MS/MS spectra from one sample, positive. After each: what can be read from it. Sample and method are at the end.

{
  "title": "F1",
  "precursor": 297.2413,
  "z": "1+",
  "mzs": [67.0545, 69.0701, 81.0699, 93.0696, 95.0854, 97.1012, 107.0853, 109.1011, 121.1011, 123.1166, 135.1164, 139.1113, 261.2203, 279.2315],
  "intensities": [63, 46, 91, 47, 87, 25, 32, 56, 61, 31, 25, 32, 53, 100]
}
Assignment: Neutral losses: H2O to 279.2315, 2 H2O to 261.2203. Peaks explained: 279.2315 C18H31O2+, 95.0854 C7H11+, 81.0699 C6H9+. A weak lead: FA 18:1;O2, C18H34O4, [M+H-H2O]+. (p = 0.55). Retention time: 4.5 min.

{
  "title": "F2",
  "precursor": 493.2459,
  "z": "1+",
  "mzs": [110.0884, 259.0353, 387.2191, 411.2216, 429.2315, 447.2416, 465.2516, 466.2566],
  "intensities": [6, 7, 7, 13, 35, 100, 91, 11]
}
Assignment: Neutral losses: CO to 465.2516, CH2O2 to 447.2416, CH2O2 + H2O to 429.2315. Ranked ion formulas (unconfirmed): C24H37N4O5S+ 0.08. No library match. Retention time: 4.5 min.

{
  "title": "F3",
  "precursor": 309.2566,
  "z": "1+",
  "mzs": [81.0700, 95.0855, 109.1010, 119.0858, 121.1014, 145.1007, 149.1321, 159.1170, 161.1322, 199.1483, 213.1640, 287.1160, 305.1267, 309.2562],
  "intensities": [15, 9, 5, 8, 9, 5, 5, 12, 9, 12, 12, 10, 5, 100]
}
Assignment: Peaks explained: 213.1640 C16H21+, 199.1483 C15H19+, 161.1322 C12H17+, 159.1170 C12H15+, 95.0855 C7H11+, 81.0700 C6H9+. C23H33+; most likely C23H36O2 as [M+H-2H2O]+. No structure assigned. (p = 0.71). Retention time: 4.5 min.

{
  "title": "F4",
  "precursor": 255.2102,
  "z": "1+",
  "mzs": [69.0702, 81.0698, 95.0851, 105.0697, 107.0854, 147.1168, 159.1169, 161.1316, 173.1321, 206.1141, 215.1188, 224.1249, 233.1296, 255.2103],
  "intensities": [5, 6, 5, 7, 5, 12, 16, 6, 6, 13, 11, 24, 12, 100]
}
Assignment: Assigned ions: 159.1169 C12H15+, 147.1168 C11H15+. Best ion formula, uncertain: C19H27+. (p = 0.56). Retention time: 4.5 min.
Chance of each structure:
0.13 CC12CCCC1C1=CC=C3C=CCCC3(C)C1CC2 as [M+H]+
0.04 Androsterone, CC12CCC3C(CCC4CC(O)CCC43C)C1CCC2=O as [M+H-2H2O]+
0.83 none of these

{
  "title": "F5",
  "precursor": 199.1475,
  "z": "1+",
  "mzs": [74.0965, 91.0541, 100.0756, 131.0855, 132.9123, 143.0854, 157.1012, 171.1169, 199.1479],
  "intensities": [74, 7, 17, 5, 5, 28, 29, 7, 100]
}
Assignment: Neutral losses: C3H6 to 157.1012, C4H8 to 143.0854. Assigned ions: 157.1012 C12H13+, 143.0854 C11H11+, 91.0541 C7H7+. Best ion formula, uncertain: C15H19+. Retention time: 4.5 min.

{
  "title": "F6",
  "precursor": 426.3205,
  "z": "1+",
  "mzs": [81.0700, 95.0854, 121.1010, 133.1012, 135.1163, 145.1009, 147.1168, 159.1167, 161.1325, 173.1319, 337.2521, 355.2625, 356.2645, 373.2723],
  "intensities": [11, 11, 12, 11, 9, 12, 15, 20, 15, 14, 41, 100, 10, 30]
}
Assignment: Main product ions: 355.2625 C24H35O2+, 337.2521 C24H33O+. Likely Muricholic acid, CC(CCC(=O)O)C1CCC2C3C(O)C(O)C4CC(O)CCC4(C)C3CCC12C (C24H40O5, [M+NH4]+). Class: Steroids and steroid derivatives. (p = 0.73). Retention time: 4.5 min.
Chance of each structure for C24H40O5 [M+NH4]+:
0.73 Muricholic acid, CC(CCC(=O)O)C1CCC2C3C(O)C(O)C4CC(O)CCC4(C)C3CCC12C
0.05 CC(CCC(=O)O)C1CCC2C3C(O)CC4CC(O)CCC4(C)C3C(O)CC12C
0.22 none of these

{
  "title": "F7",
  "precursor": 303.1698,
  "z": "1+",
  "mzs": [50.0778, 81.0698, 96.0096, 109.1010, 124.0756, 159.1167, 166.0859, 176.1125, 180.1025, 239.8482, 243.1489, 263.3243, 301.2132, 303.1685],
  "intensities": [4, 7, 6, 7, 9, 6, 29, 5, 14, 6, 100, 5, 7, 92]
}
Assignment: Neutral losses: C2H4O2 to 243.1489. C17H23N2O3+; most likely C17H22N2O3 as [M+H]+. No structure assigned. This scan alone may not settle the call. (p = 0.88). Retention time: 4.6 min.
Chance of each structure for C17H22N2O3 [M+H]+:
0.16 CCC1=C(C)C(=O)NC1=Cc1[nH]c(C)c(CCC(=O)O)c1C
0.03 CCC1=C(CC)C(=Cc2[nH]cc(CCC(=O)O)c2C)NC1=O
0.03 CCC1=C(C)C(=O)NC1=Cc1cc(C)c(CCCC(=O)O)[nH]1
0.78 none of these

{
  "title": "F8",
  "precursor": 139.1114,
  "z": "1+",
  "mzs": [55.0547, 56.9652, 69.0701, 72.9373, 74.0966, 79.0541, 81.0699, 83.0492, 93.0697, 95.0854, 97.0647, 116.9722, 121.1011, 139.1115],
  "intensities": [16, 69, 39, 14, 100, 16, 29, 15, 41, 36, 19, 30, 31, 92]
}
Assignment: Neutral losses: H2O to 121.1011, C3H6 to 97.0647, C2H6O to 93.0697, C4H8 to 83.0492. Fragments: 121.1011 C9H13+, 97.0647 C6H9O+, 95.0854 C7H11+, 93.0697 C7H9+, 81.0699 C6H9+, 69.0701 C5H9+. Composition C9H15O+; not identified further. (p = 1.00). Retention time: 4.6 min.
Chance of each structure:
0.05 Trans,cis-2,6-Nonadienal, CCC=CCCC=CC=O as [M+H]+
0.05 4-Hydroxynonenal, CCCCCC(O)C=CC=O as [M+H-H2O]+
0.03 2-prop-2-enylcyclohexan-1-one, C=CCC1CCCCC1=O as [M+H]+
0.87 none of these

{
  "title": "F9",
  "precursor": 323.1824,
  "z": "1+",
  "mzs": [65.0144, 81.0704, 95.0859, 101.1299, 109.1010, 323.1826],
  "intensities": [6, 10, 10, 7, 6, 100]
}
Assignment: Main product ions: 109.1010 C8H13+, 95.0859 C7H11+, 81.0704 C6H9+. Best ion formula, uncertain: C16H28NaO5+. (p = 0.52). Retention time: 4.6 min.

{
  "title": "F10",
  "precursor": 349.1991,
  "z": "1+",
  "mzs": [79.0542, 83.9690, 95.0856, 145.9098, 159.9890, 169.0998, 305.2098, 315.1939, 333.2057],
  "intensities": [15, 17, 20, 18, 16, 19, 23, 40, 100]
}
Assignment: Neutral losses: CO2 to 305.2098. Best ion formula, uncertain: C20H29O5+. This scan alone may not settle the call. Retention time: 4.6 min.

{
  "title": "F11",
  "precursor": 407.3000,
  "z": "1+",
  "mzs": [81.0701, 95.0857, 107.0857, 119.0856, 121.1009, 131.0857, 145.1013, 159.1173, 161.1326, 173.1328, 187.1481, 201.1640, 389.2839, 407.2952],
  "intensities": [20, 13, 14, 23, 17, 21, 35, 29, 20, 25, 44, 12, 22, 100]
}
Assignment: Ranked ion formulas (unconfirmed): C21H43O7+ 0.75; C22H39N4O3+ 0.11. Top candidate: [M+H]+ of C21H42O7. If C21H43O7+: peaks explained: 187.1481 C14H19+, 145.1013 C11H13+. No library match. Retention time: 4.7 min.

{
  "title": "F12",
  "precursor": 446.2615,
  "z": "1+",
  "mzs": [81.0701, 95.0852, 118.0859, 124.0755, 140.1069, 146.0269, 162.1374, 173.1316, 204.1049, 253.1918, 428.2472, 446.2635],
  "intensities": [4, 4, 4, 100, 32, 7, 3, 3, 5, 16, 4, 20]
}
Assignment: Small ions: 140.1069 C8H14NO+, 124.0755 C7H10NO+. Formula: undetermined. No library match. Retention time: 4.7 min.

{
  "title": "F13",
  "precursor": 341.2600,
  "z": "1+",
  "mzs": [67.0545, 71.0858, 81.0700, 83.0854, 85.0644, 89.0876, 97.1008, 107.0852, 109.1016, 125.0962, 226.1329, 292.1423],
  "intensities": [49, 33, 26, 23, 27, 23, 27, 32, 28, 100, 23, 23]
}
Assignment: Small ions: 125.0962 C8H13O+, 109.1016 C8H13+, 107.0852 C8H11+, 71.0858 C5H11+, 67.0545 C5H7+. Ranked ion formulas (unconfirmed): C20H38O2P+ 0.15. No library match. Retention time: 4.7 min.

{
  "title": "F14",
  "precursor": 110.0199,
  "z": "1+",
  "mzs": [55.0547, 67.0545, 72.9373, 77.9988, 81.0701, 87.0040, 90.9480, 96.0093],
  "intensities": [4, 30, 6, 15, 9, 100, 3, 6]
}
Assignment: Formula: undetermined. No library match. Retention time: 4.8 min.

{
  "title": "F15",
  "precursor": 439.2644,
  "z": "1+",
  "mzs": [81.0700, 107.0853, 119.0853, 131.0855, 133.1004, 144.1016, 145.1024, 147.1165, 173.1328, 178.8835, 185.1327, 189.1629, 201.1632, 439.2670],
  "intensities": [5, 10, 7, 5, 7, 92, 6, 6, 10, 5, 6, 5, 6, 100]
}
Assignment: Small ions: 173.1328 C13H17+, 147.1165 C11H15+, 133.1004 C10H13+, 119.0853 C9H11+, 107.0853 C8H11+. Ranked ion formulas (unconfirmed): C19H39N2O9+ 0.25. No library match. Retention time: 4.8 min.

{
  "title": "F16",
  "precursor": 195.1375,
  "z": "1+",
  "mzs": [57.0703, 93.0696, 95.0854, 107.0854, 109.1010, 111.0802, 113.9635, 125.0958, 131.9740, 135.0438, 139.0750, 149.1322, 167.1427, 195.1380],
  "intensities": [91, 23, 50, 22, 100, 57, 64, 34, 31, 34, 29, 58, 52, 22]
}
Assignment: Neutral losses: CO to 167.1427, CH2O2 to 149.1322, C4H8 to 139.0750. Main product ions: 149.1322 C11H17+, 109.1010 C8H13+, 57.0703 C4H9+. C12H19O2+; most likely C12H18O2 as [M+H]+. No structure assigned. (p = 0.73). Retention time: 4.8 min.

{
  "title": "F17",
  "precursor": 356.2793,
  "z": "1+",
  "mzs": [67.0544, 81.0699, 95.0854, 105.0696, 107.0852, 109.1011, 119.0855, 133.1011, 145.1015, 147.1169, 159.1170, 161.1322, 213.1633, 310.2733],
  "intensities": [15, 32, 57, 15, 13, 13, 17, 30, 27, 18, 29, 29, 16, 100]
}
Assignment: Neutral losses: CH2O2 to 310.2733. C20H38NO4+; most likely C20H37NO4 as [M+H]+. No structure assigned. This scan alone may not settle the call. (p = 0.86). Retention time: 4.8 min.
Chance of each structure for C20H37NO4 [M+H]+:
0.06 18-(carboxymethylamino)octadec-9-enoic acid, O=C(O)CCCCCCCC=CCCCCCCCCNCC(=O)O
0.05 NC(CCCCCCCCC=CCCCCCCCC(=O)O)C(=O)O (in silico)
0.89 none of these

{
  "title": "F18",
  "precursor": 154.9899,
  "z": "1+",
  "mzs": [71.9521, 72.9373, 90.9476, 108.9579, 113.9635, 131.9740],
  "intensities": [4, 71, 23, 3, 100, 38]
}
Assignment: Reads as inorganic or metal-containing ion. (p = 0.80). Retention time: 4.8 min.

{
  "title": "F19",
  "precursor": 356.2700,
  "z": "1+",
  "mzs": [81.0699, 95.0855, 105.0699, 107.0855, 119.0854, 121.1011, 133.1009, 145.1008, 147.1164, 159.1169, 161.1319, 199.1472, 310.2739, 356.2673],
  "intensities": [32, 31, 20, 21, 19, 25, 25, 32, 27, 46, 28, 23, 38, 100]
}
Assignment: Small ions: 161.1319 C12H17+, 159.1169 C12H15+, 145.1008 C11H13+, 95.0855 C7H11+, 81.0699 C6H9+. Ranked ion formulas (unconfirmed): C20H39NO2P+ 0.52. Top candidate: [M+H]+ of C20H38NO2P. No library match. Retention time: 4.8 min.

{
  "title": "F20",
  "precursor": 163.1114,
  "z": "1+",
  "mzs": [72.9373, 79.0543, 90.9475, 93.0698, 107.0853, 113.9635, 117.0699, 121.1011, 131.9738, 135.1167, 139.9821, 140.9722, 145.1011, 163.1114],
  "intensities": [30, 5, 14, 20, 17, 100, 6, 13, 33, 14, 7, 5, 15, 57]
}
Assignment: Neutral losses: H2O to 145.1011, CO to 135.1167, C2H2O to 121.1011. Fragment formulas: 145.1011 C11H13+, 135.1167 C10H15+, 121.1011 C9H13+, 117.0699 C9H9+, 107.0853 C8H11+, 93.0698 C7H9+. Best ion formula, uncertain: C11H15O+. Some main peaks are unassigned, so the spectrum may be mixed. Retention time: 4.8 min.

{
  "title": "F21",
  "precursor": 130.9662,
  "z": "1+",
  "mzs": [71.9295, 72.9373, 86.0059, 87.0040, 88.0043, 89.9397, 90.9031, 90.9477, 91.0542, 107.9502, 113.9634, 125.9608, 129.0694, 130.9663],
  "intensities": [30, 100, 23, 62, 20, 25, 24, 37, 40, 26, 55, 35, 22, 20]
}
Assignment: Reads as inorganic or metal-containing ion. (p = 0.80). Retention time: 4.9 min.

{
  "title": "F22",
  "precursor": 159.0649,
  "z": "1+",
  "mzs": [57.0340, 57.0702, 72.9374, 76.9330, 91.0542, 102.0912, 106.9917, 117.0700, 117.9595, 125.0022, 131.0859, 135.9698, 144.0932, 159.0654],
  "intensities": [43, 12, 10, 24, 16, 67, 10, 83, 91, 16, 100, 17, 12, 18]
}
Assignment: Reads as inorganic or metal-containing ion. This scan alone may not settle the call. (p = 0.78). Retention time: 4.9 min.

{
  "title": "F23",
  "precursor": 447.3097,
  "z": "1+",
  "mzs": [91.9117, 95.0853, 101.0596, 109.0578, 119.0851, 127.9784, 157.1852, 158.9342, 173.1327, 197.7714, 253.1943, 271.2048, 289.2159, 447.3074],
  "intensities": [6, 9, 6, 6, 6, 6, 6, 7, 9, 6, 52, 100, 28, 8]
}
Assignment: Assigned ions: 289.2159 C19H29O2+, 271.2048 C19H27O+, 253.1943 C19H25+, 173.1327 C13H17+, 119.0851 C9H11+, 95.0853 C7H11+. C27H43O5+; most likely C27H42O5 as [M+H]+. No structure assigned. (p = 0.83). Retention time: 4.9 min.

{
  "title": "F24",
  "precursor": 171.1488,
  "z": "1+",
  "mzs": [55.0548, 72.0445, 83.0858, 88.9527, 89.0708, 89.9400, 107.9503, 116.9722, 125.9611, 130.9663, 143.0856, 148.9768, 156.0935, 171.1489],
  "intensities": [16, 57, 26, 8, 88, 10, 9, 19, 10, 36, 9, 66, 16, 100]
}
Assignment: Main product ions: 89.0708 C3H9N2O+, 83.0858 C6H11+, 72.0445 C3H6NO+, 55.0548 C4H7+. [M+H]+ of C9H18N2O; best candidate, uncertain: 3-Cyclohexyl-1,1-dimethylurea, CN(C)C(=O)NC1CCCCC1. (p = 0.58). Retention time: 4.9 min.
Chance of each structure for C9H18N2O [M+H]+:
0.58 3-Cyclohexyl-1,1-dimethylurea, CN(C)C(=O)NC1CCCCC1
0.42 none of these

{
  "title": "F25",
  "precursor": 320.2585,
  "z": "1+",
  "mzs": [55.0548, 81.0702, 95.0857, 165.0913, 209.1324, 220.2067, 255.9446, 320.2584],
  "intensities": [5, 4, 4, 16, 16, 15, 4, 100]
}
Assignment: Assigned ions: 220.2067 C15H26N+, 165.0913 C10H13O2+, 55.0548 C4H7+. C20H34NO2+; most likely C20H33NO2 as [M+H]+. No structure assigned. (p = 0.77). Retention time: 5.0 min.
Chance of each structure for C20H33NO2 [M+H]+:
0.15 CC=C(C)C(=O)OC1CC2CCCC3CCCC(C)(C1CC)N32 (in silico)
0.85 none of these

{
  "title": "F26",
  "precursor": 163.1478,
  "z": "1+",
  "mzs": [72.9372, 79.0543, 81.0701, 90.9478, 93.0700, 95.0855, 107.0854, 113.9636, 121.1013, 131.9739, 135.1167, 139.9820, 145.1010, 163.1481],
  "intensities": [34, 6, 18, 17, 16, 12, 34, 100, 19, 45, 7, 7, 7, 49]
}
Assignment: Neutral losses: C3H6 to 121.1013, C4H8 to 107.0854, C5H8 to 95.0855. Composition C12H19+; not identified further. This scan alone may not settle the call. Some main peaks are unassigned, so the spectrum may be mixed. Retention time: 5.0 min.

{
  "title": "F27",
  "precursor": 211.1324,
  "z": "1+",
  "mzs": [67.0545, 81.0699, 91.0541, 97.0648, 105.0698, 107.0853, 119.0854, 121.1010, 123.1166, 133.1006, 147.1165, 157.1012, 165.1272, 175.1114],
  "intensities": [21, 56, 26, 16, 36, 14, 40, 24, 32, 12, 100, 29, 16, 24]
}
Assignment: Neutral losses: 2 H2O to 175.1114, CH2O2 to 165.1272, 3 H2O to 157.1012, CH2O2 + H2O to 147.1165. Main product ions: 147.1165 C11H15+, 119.0854 C9H11+, 105.0698 C8H9+, 81.0699 C6H9+. A weak lead: FA 12:2;O2, C12H20O4, [M+H-H2O]+. (p = 0.51). Retention time: 5.0 min.

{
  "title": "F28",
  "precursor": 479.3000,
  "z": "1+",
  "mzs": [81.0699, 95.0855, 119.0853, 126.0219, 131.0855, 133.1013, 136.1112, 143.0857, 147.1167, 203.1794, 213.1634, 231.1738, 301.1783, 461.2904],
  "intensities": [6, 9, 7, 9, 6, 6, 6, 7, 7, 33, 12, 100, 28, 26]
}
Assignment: Neutral losses: H2O to 461.2904. Assigned ions: 231.1738 C16H23O+, 203.1794 C15H23+. Best ion formula, uncertain: C27H43O7+. (p = 0.83). Retention time: 5.0 min.

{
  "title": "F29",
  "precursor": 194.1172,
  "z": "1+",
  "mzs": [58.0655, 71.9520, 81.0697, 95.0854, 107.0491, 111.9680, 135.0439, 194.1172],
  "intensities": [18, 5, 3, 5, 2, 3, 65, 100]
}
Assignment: Neutral losses: C3H9N to 135.0439. Tentatively (4-carboxyphenyl)methyl-trimethylazanium, C[N+](C)(C)Cc1ccc(C(=O)O)cc1 or a related isomer (C11H16NO2, [M]+). (p = 0.52). Retention time: 5.1 min.
Chance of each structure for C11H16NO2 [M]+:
0.49 (4-carboxyphenyl)methyl-trimethylazanium, C[N+](C)(C)Cc1ccc(C(=O)O)cc1
0.06 (3-carboxyphenyl)methyl-trimethylazanium, C[N+](C)(C)Cc1cccc(C(=O)O)c1
0.45 none of these

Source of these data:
Species: Mus musculus
Acquired on: Q Exactive
Study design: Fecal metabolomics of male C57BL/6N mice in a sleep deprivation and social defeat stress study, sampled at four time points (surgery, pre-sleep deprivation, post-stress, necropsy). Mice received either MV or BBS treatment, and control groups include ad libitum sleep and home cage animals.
Extract: methanol-water (1:1)
Treatment: MV
Latitude and longitude as deposited: 42.06 N, 87.67 W
Strain: C57BL/6N
Sleep: sleep deprivation
Material: stool
Method: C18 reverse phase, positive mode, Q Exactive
Time: necropsy
Data set: ONR Primary - Stool
Tags: sleep, GNPS, ONR, Stool, Metabolomics
